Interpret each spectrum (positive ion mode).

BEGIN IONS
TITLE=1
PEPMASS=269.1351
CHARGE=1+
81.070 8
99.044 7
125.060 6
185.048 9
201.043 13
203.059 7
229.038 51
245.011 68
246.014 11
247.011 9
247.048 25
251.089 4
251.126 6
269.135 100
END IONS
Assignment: Low-mass fragments fit 81.070 C6H9+. It comes off at 82 s.

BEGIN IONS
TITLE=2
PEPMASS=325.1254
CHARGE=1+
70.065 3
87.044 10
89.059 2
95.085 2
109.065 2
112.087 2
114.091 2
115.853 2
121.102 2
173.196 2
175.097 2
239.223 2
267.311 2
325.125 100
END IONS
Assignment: Formula candidates: C12H17N6O5+ 0.28. Low-mass fragments fit 112.087 C5H10N3+, 109.065 C7H9O+, 95.085 C7H11+, 89.059 C4H9O2+, 87.044 C4H7O2+, 70.065 C4H8N+. Commonly read as 89.059 (polyethylene glycol unit), 70.065 (proline immonium), though other structures fit. It comes off at 82 s.

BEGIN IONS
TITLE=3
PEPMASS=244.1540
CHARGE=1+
81.070 26 C6H9+
95.049 33 C6H7O+
95.086 18 C7H11+
99.044 19 C5H7O2+
102.091 100
109.065 25 C7H9O+
123.080 16
123.117 36 C9H15+
140.047 31 C7H8O3+•
149.096 22 C10H13O+
151.075 21 C9H11O2+
155.070 55 C8H11O3+
181.050 33
215.059 19
END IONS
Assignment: Ion formula probably C12H22NO4+. (p = 0.81). It comes off at 84 s.

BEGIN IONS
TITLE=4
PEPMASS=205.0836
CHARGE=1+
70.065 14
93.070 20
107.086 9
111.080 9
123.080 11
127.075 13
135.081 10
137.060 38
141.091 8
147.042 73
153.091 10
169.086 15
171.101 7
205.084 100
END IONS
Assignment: Low-mass fragments fit 135.081 C9H11O+, 127.075 C7H11O2+, 111.080 C7H11O+, 107.086 C8H11+, 93.070 C7H9+, 70.065 C4H8N+. Commonly read as 70.065 (proline immonium), though other structures fit. It comes off at 82 s.

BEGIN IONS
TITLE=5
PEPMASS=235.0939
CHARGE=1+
57.070 10 C4H9+
109.065 8 C7H9O+
137.060 22 C8H9O2+
139.075 9 C8H11O2+
153.091 17 C9H13O2+
155.070 10 C8H11O3+
155.107 16 C9H15O2+
163.075 8 C10H11O2+
179.106 12
181.086 30 C10H13O3+
195.063 22 C8H12NaO4+
199.096 24 C10H15O4+
201.076 29
235.094 100 C11H16NaO4+ precursor
END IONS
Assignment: Ion C11H16NaO4+, likely [M+Na]+ of C11H16O4; structure open. A better scan would help confirm this. (p = 0.87). It comes off at 81 s.

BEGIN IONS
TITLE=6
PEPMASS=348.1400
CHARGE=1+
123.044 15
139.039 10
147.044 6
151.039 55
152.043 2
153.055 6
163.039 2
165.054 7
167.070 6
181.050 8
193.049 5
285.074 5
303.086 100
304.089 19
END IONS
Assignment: Low-mass fragments fit 153.055 C8H9O3+, 139.039 C7H7O3+. It comes off at 84 s.

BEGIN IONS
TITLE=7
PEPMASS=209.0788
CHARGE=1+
71.049 9 C4H7O+
84.960 15
87.044 9 C4H7O2+
93.070 6 C7H9+
95.086 5 C7H11+
99.044 7 C5H7O2+
109.065 11 C7H9O+
123.080 10
133.101 6
149.060 6 C9H9O2+
151.076 10 C9H11O2+
151.112 8
184.969 7
209.079 100 C9H14NaO4+ precursor
END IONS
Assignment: Ion C9H14NaO4+, likely [M+Na]+ of C9H14O4; structure open. This ion alone may not settle the call. (p = 0.75). It comes off at 75 s.

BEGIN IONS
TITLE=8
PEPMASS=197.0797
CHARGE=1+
73.029 32 C3H5O2+
81.070 25 C6H9+
85.028 24 C4H5O2+
95.049 39 C6H7O+
109.065 53 C7H9O+
123.080 26
125.060 26 C7H9O2+
137.060 100 C8H9O2+
151.039 53 C8H7O3+
151.076 44 C9H11O2+
170.081 33
174.985 52
179.070 43 C10H11O3+
197.080 53 C10H13O4+ precursor
END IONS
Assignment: Ion C10H13O4+, likely [M+H]+ of C10H12O4; structure open. (p = 0.73). It comes off at 77 s.

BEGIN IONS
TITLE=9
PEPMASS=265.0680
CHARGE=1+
81.070 2 C6H9+
84.960 2
85.065 2 C5H9O+
87.044 3 C4H7O2+
93.070 3 C7H9+
99.044 2 C5H7O2+
107.086 2 C8H11+
109.101 3 C8H13+
123.044 3 C7H7O2+
147.079 2 C10H11O+
165.091 2
219.065 2
225.110 8
265.068 100 C11H14NaO6+ precursor
END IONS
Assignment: Ion C11H14NaO6+, likely [M+Na]+ of C11H14O6; structure open. A better scan would help confirm this. (p = 0.73). It comes off at 75 s.

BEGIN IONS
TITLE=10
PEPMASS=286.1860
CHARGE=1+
87.044 100 C4H7O2+
88.047 4
131.070 16 C6H11O3+
219.123 20 C10H19O5+
220.126 3
237.133 7 C10H21O6+
END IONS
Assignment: Ion formula probably C11H28NO7+. A better scan would help confirm this. (p = 0.69). It comes off at 85 s.
Structure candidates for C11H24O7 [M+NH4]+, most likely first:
  COC(O)COCCOCCOCCOCCO 0.10
  other 0.90

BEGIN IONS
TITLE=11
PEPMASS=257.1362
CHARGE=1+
84.960 4
89.060 3 C4H9O2+
95.049 5 C6H7O+
99.044 6 C5H7O2+
109.065 3 C7H9O+
111.044 4 C6H7O2+
151.075 4 C9H11O2+
153.091 4 C9H13O2+
195.102 5
221.081 4
232.928 4
235.057 4
239.126 12 C11H20NaO4+
257.136 100 C11H22NaO5+ precursor
END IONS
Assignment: Ion formula probably C11H22NaO5+. (p = 0.64). It comes off at 83 s.

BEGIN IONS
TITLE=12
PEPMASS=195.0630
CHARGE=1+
89.060 61 C4H9O2+
93.070 14 C7H9+
107.049 10 C7H7O+
107.085 17
133.086 16
135.044 37 C8H7O2+
135.080 16
149.060 9
149.096 22
149.961 11
172.953 11
172.977 10
177.092 11
195.063 100 C8H12NaO4+ precursor
END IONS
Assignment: Ion formula probably C8H12NaO4+. A better scan would help confirm this. (p = 0.77). It comes off at 78 s.

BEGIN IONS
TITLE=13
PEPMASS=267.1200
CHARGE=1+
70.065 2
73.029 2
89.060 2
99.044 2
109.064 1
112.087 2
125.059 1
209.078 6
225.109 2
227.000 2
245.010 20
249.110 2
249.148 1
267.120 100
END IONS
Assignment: Precursor loses C2H2O to 225.109. Low-mass fragments fit 112.087 C5H10N3+, 89.060 C4H9O2+, 73.029 C3H5O2+, 70.065 C4H8N+. It comes off at 83 s.

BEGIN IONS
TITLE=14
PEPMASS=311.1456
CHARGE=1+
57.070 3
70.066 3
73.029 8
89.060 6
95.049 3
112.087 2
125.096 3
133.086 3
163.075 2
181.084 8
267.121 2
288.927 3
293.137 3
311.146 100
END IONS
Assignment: Formula candidates: C12H19N6O4+ 0.60. The first would be C12H18N6O4 as [M+H]+. Assuming C12H19N6O4+: main product ions: 293.137 C12H17N6O3+, 181.084 C6H9N6O+, 133.086 C6H13O3+, 112.087 C5H10N3+, 95.049 C6H7O+, 89.060 C4H9O2+, 73.029 C3H5O2+, 70.066 C4H8N+, 57.070 C4H9+. It comes off at 77 s.

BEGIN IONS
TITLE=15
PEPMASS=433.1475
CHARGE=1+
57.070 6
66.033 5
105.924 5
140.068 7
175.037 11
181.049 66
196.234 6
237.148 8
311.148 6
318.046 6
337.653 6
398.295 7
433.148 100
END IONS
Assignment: Low-mass fragments fit 66.033 C4H4N+, 57.070 C4H9+. It comes off at 79 s.

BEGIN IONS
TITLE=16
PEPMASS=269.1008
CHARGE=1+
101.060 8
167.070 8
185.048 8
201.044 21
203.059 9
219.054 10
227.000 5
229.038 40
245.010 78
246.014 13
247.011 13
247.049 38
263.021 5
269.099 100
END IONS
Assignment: Ion formula probably C11H18NaO6+. A better scan would help confirm this. It comes off at 80 s.

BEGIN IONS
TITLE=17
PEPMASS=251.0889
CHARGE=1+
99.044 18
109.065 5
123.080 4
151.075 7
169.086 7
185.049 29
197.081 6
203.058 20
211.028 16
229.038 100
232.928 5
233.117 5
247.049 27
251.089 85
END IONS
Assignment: Ion formula probably C11H16NaO5+. A better scan would help confirm this. Much of the strong signal is not assigned to this ion. It comes off at 83 s.

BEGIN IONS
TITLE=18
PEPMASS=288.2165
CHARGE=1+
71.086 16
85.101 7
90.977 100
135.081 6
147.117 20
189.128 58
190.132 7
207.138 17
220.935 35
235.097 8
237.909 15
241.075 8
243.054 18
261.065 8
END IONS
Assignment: Ion formula probably C15H30NO4+. A better scan would help confirm this. Much of the strong signal is not assigned to this ion. It comes off at 75 s.

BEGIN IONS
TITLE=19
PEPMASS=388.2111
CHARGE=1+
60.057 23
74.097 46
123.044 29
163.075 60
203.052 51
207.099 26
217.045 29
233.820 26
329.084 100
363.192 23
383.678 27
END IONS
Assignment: Ion formula probably C22H30NO5+. A better scan would help confirm this. It comes off at 79 s.

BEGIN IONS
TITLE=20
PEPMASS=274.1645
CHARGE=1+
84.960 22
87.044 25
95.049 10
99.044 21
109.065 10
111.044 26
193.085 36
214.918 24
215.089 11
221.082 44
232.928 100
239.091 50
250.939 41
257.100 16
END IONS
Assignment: Ion formula probably C13H24NO5+. Much of the strong signal is not assigned to this ion. It comes off at 76 s.

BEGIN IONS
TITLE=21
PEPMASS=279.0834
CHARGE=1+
57.070 10 C4H9+
81.070 4 C6H9+
95.049 4 C6H7O+
95.086 9 C7H11+
101.060 11 C5H9O2+
113.060 6 C6H9O2+
125.097 4
149.023 46 C8H5O3+
167.070 4 C9H11O3+
207.101 5
225.112 5
243.123 5
260.118 6
279.084 100 C12H16NaO6+ precursor
END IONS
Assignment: Ion formula probably C12H16NaO6+. (p = 0.60). It comes off at 78 s.

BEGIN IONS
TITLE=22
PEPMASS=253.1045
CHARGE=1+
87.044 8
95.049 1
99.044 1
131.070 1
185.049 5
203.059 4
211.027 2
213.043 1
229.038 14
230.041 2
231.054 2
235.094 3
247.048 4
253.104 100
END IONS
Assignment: Ion C11H18NaO5+, likely [M+Na]+ of C11H18O5; structure open. It comes off at 82 s.

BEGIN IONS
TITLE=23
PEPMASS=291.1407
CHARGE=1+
95.049 2
109.065 2
123.044 7 C7H7O2+
139.039 11 C7H7O3+
151.075 8 C9H11O2+
209.117 5
259.115 100 C10H20NaO6+
260.118 12
291.141 52 C11H24NaO7+ precursor
END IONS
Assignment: Ion formula probably C11H24NaO7+. This ion alone may not settle the call. (p = 0.62). It comes off at 84 s.

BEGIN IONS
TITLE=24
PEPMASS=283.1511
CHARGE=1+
89.060 9 C4H9O2+
95.049 1 C6H7O+
99.044 3 C5H7O2+
133.086 5 C6H13O3+
137.060 1 C8H9O2+
139.075 1 C8H11O2+
163.076 1 C10H11O2+
209.080 1
225.074 2 C9H14NaO5+
225.111 1 C10H18NaO4+
239.149 6
265.105 2
265.143 3
283.151 100 C13H24NaO5+ precursor
END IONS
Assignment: Ion formula probably C13H24NaO5+. A better scan would help confirm this. (p = 0.85). It comes off at 79 s.

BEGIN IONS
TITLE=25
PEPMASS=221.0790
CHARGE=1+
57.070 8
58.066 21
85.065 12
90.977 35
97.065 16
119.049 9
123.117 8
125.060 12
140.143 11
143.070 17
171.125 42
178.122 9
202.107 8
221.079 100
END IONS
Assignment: Ion formula probably C10H14NaO4+. A better scan would help confirm this. It comes off at 80 s.

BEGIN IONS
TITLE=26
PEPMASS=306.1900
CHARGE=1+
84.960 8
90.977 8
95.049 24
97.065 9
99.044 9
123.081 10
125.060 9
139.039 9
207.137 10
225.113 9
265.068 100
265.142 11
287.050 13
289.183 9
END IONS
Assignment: Ion formula C14H28NO6+; adduct and structure open. A better scan would help confirm this. Much of the strong signal is not assigned to this ion. It comes off at 78 s.

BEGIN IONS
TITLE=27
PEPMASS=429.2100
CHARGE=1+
105.915 3
137.060 12 C8H9O2+
140.068 16
151.003 2
203.053 4 C6H12NaO6+
221.081 3 C12H13O4+
237.972 3
273.098 2 C12H17O7+
429.210 100 C19H34NaO9+ precursor
END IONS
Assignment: Ion formula probably C19H34NaO9+. (p = 0.56). It comes off at 77 s.

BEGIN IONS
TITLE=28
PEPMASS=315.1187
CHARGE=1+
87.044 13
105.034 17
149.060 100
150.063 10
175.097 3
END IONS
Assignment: Formula candidates: C13H19N2O7+ 0.79. The first would be C13H18N2O7 as [M+H]+. Assuming C13H19N2O7+: main product ions: 149.060 C9H9O2+, 105.034 C7H5O+, 87.044 C4H7O2+. It comes off at 75 s.

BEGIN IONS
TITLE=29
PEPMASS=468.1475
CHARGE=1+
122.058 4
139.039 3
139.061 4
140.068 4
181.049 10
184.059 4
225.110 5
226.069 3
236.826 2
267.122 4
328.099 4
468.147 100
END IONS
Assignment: Formula candidates: C19H27NNaO11+ 0.61. The first would be C19H27NO11 as [M+Na]+. Assuming C19H27NNaO11+: fragments: 328.099 C12H19NNaO8+, 226.069 C8H13NNaO5+, 225.110 C10H18NaO4+, 181.049 C9H9O4+, 140.068 C5H11NNaO2+, 139.061 C4H11O5+, 139.039 C7H7O3+, 122.058 C5H9NNaO+. It comes off at 83 s.

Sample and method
Source: Homo sapiens
Acquired on: Q Exactive
Run details: time: day 3; method: C18 reverse phase, positive ESI, Q Exactive; extract: ethanol-water (9:1); material: arm skin swab
